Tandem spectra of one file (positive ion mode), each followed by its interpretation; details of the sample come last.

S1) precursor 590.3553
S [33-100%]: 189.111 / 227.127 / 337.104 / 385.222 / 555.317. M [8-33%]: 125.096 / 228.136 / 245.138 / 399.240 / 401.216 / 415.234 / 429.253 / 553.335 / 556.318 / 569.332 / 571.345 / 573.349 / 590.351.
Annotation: Mass differences fit H2O + NH3 to 555.317. Small ions: 125.096 C8H13O+. It comes off at 340 s.

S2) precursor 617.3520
S [33-100%]: 227.127 [C12H19O4+] / 241.144 / 411.238 [C22H35O7+] / 415.233 [C21H35O8+] / 429.247 [C22H37O8+] / 581.331 [C31H49O10+] / 599.342 [C31H51O11+]. M [8-33%]: 171.101 [C9H15O3+] / 189.113 [C9H17O4+] / 203.128 [C10H19O4+] / 245.137 / 337.107 [C20H17O5+] / 397.223 [C21H33O7+] / 416.236 / 430.251 / 582.335 / 600.348 / 615.344.
Annotation: Ion formula probably C31H53O12+. It comes off at 340 s.

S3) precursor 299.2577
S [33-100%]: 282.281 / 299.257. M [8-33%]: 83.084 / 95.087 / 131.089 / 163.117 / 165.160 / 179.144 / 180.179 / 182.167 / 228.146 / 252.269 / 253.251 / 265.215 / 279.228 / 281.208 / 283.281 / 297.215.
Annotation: Ion formula probably C18H35O3+. Some main peaks are unassigned, so the spectrum may be mixed. It comes off at 343 s.

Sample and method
Species named by the depositors: Homo sapiens
Mass spectrometer: maXis
Study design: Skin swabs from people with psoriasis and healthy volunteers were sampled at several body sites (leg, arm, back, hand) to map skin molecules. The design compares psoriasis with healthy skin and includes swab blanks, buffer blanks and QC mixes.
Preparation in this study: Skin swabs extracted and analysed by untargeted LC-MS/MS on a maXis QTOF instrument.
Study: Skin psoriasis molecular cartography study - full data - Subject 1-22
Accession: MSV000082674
